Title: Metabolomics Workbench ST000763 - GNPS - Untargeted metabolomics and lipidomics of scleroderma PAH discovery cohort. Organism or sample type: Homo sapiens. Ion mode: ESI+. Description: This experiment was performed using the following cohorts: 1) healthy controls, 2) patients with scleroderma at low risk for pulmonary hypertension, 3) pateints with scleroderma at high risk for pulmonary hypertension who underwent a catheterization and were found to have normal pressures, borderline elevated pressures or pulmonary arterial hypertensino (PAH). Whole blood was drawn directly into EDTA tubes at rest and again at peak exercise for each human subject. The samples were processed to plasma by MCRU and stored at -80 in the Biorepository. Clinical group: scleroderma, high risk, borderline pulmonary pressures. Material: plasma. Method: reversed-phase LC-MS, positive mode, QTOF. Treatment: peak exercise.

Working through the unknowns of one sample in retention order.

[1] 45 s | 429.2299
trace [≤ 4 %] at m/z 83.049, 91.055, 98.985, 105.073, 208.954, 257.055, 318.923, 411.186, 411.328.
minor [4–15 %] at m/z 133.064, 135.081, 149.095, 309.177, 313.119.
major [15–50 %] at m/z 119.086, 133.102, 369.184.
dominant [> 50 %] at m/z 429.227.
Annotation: Low-mass fragments fit 135.081 C9H11O+, 133.102 C10H13+, 119.086 C9H11+. Formula: undetermined. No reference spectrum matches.

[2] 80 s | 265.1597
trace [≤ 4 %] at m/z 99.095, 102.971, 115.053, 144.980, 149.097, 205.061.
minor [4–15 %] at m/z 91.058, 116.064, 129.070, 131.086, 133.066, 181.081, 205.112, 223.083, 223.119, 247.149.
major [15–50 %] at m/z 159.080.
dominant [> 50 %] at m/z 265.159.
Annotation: Mass differences fit H2O to 247.149. Formula candidates: C19H21O+ 0.85. Under C19H21O+: peaks explained: 247.149 C19H19+, 159.080 C11H11O+, 149.097 C10H13O+, 133.066 C9H9O+, 131.086 C10H11+, 129.070 C10H9+. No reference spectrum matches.

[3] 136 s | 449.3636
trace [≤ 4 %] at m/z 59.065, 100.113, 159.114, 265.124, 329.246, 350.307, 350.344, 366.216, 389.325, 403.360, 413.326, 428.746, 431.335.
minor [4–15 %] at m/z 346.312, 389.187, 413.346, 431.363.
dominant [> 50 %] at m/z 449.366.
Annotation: Mass differences fit CH2O2 to 403.360. Low-mass fragments fit 100.113 C6H14N+. Formula: undetermined. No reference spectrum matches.

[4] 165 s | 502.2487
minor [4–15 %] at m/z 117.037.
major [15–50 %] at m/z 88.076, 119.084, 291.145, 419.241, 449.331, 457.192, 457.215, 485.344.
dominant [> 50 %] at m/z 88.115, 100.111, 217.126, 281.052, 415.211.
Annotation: Mass differences fit C2H7N to 457.192. Low-mass fragments fit 88.076 C4H10NO+. Formula: undetermined. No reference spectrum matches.

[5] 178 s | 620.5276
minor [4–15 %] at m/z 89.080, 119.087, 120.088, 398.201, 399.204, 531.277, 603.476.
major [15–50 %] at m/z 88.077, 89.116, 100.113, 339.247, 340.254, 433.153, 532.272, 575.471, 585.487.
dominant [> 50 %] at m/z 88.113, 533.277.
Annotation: Mass differences fit C2H7N to 575.471. Low-mass fragments fit 119.087 C9H11+, 100.113 C6H14N+, 88.113 C5H14N+. Formula: undetermined. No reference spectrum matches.

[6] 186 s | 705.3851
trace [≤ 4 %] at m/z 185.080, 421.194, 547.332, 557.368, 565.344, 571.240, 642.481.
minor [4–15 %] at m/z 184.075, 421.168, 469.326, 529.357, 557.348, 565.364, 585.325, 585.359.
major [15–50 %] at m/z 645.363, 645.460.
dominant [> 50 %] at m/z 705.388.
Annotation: Mass differences fit C2H4O2 to 645.363, C6H8O6 to 529.357. Formula: undetermined. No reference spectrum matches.

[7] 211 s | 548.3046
trace [≤ 4 %] at m/z 235.147, 263.118, 263.134, 307.118, 429.362, 495.416, 530.364.
minor [4–15 %] at m/z 133.064 [C9H9O+], 203.106 [C13H15O2+], 251.202 [C16H27O2+], 279.232 [C18H31O2+], 411.181 [C24H27O6+ loss of C9H15N], 531.440, 531.467, 548.301 [C33H42NO6+ (precursor)].
major [15–50 %] at m/z 119.085 [C9H11+], 397.207.
dominant [> 50 %] at m/z 531.274 [C33H39O6+ loss of NH3].
Annotation: Ion formula probably C33H42NO6+. This scan alone may not settle the call.

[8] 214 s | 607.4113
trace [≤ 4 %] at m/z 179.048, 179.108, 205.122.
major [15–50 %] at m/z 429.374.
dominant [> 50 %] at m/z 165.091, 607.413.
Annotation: Formula candidates: C42H55O3+ 0.13. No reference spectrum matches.
